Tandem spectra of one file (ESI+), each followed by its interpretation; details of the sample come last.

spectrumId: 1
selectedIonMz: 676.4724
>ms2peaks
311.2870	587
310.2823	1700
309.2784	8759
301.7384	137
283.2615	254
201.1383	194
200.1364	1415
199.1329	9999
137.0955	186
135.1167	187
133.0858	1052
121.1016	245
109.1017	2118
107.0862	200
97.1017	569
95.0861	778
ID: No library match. No confident formula. Low-mass fragments fit 109.1017 C8H13+, 97.1017 C7H13+, 95.0861 C7H11+. Elutes at 1247 s.

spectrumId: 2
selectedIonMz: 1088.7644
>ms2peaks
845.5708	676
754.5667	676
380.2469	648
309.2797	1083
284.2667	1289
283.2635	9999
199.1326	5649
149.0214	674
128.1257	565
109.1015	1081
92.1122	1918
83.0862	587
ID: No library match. No confident formula. Low-mass fragments fit 109.1015 C8H13+, 83.0862 C6H11+. Elutes at 1250 s.

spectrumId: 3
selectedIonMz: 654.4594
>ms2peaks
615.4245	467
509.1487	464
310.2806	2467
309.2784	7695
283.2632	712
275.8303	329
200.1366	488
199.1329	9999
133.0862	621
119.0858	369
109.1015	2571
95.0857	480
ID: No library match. No confident formula. Low-mass fragments fit 133.0862 C6H13O3+, 109.1015 C8H13+. Elutes at 1242 s.

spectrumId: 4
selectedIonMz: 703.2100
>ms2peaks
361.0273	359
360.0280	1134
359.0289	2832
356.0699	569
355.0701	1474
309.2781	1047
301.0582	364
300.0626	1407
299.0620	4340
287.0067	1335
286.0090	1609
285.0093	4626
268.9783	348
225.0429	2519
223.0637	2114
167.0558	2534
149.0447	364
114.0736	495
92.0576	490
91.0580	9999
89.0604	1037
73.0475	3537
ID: Likely siloxane background ion. Elutes at 1241 s.

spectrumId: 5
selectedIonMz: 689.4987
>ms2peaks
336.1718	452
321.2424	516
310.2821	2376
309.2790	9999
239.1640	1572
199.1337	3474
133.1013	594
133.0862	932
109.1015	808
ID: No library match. No confident formula. Low-mass fragments fit 133.1013 C10H13+, 109.1015 C8H13+. Elutes at 1244 s.

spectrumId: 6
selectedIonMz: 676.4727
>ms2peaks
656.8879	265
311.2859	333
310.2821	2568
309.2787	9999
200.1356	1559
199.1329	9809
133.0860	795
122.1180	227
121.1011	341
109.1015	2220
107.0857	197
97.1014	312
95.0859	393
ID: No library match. Tentative formulas, best first: C46H62NO3+, score 0.51. Under C46H62NO3+: main product ions: 309.2787 C20H37O2+, 199.1329 C11H19O3+, 109.1015 C8H13+. Elutes at 1243 s.

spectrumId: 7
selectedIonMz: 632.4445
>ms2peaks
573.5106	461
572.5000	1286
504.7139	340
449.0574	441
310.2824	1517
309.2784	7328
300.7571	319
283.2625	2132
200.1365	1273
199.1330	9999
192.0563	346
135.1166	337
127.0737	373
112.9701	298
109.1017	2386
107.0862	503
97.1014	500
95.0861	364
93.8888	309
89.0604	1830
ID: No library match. No confident formula. Low-mass fragments fit 109.1017 C8H13+, 107.0862 C8H11+, 97.1014 C7H13+, 89.0604 C4H9O2+. Commonly read as 89.0604 (polyethylene glycol unit), though other structures fit. Elutes at 1252 s.

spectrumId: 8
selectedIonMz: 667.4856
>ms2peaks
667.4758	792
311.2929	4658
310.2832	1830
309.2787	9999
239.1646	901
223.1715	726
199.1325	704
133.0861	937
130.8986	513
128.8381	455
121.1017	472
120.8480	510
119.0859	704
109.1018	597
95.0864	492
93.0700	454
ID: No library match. No confident formula. Low-mass fragments fit 119.0859 C9H11+, 109.1018 C8H13+. Elutes at 1247 s.

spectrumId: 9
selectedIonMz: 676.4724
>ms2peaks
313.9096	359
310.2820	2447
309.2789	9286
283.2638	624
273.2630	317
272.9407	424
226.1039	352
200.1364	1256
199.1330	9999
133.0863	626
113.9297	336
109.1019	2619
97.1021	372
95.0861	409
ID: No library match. No confident formula. Low-mass fragments fit 133.0863 C6H13O3+, 109.1019 C8H13+. Elutes at 1233 s.

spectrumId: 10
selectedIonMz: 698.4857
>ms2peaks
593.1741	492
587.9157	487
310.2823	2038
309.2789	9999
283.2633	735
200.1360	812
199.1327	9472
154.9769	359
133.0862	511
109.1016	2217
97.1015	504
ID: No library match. No confident formula. Low-mass fragments fit 133.0862 C6H13O3+, 109.1016 C8H13+, 97.1015 C7H13+. Elutes at 1239 s.

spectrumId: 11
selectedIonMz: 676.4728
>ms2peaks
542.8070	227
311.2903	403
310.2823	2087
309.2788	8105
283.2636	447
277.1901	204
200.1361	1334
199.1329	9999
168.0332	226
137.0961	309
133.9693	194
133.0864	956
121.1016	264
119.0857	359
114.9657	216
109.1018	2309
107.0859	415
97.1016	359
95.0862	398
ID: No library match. No confident formula. Low-mass fragments fit 133.0864 C6H13O3+, 109.1018 C8H13+. Elutes at 1237 s.

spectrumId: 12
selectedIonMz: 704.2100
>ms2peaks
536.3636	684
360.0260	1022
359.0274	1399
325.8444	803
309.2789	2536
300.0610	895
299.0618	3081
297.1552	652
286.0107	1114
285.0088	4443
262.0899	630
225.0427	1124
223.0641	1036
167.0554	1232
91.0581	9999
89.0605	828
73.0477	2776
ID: Likely siloxane background ion. Elutes at 1232 s.

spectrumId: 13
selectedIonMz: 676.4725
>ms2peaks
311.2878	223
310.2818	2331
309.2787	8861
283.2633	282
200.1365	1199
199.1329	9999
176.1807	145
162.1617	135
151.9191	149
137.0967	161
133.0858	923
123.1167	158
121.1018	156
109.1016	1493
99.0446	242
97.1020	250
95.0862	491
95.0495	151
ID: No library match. Tentative formulas, best first: C46H62NO3+, score 0.42. Low-mass fragments fit 109.1016 C8H13+. Elutes at 1245 s.

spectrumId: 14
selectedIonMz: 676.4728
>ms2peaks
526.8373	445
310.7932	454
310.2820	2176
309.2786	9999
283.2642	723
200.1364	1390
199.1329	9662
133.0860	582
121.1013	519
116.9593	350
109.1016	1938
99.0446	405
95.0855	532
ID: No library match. No confident formula. Low-mass fragments fit 121.1013 C9H13+, 109.1016 C8H13+, 95.0855 C7H11+. Elutes at 1236 s.

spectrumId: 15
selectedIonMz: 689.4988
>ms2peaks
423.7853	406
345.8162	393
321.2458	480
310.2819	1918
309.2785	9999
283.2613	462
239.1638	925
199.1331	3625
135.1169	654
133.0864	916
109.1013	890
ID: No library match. No confident formula. Low-mass fragments fit 135.1169 C10H15+, 133.0864 C6H13O3+, 109.1013 C8H13+. Elutes at 1243 s.

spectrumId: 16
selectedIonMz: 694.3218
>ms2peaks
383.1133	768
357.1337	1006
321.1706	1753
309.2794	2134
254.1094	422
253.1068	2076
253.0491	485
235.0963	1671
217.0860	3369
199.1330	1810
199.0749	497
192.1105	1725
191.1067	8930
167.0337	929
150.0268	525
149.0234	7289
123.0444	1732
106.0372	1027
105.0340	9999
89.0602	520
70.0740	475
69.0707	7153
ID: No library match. No confident formula. Low-mass fragments fit 123.0444 C7H7O2+, 89.0602 C4H9O2+, 69.0707 C5H9+. Elutes at 1229 s.

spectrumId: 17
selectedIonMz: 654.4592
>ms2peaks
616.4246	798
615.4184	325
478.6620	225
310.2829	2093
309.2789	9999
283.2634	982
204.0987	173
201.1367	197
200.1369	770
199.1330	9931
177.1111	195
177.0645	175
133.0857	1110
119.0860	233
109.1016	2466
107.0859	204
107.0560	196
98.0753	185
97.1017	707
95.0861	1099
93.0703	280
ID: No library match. No confident formula. Low-mass fragments fit 109.1016 C8H13+, 97.1017 C7H13+, 95.0861 C7H11+. Elutes at 1247 s.

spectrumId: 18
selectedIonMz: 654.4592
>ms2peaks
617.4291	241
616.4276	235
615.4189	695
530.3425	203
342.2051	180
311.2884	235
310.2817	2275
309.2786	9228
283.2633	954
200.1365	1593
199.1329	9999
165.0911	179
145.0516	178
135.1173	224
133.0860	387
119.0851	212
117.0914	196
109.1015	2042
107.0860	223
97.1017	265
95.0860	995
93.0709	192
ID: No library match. No confident formula. Low-mass fragments fit 109.1015 C8H13+, 95.0860 C7H11+. Elutes at 1248 s.

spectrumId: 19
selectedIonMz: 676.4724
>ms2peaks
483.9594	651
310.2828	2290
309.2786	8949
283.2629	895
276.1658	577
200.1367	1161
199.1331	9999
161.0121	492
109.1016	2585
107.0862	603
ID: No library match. No confident formula. Low-mass fragments fit 109.1016 C8H13+, 107.0862 C8H11+. Elutes at 1232 s.

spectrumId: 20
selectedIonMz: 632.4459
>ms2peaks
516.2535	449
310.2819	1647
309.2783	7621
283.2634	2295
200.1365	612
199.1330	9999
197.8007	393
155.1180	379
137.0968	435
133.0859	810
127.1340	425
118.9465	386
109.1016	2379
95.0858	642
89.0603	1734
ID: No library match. No confident formula. Low-mass fragments fit 109.1016 C8H13+, 95.0858 C7H11+, 89.0603 C4H9O2+. Commonly read as 89.0603 (polyethylene glycol unit), though other structures fit. Elutes at 1252 s.

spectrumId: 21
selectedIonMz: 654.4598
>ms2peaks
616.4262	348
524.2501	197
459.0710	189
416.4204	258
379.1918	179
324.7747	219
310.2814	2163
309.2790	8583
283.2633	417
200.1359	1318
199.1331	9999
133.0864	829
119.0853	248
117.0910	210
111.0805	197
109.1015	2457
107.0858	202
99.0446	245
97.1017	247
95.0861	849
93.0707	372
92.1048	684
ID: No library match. Tentative formulas, best first: C36H64NO9+, score 0.09. Low-mass fragments fit 133.0864 C6H13O3+, 109.1015 C8H13+, 95.0861 C7H11+. Elutes at 1250 s.

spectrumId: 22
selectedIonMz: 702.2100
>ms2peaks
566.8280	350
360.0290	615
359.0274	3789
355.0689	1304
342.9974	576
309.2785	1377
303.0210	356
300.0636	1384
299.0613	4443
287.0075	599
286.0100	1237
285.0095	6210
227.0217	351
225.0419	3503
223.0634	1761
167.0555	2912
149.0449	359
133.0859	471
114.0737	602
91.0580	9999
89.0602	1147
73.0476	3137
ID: Likely siloxane background ion. Elutes at 1239 s.

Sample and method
Sample origin: Theonella swinhoei
MS platform: Q Exactive
Preparation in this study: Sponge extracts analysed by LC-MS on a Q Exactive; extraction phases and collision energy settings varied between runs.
Material: sponge tissue
Data set: Theonella swinhoei (white chemotype)
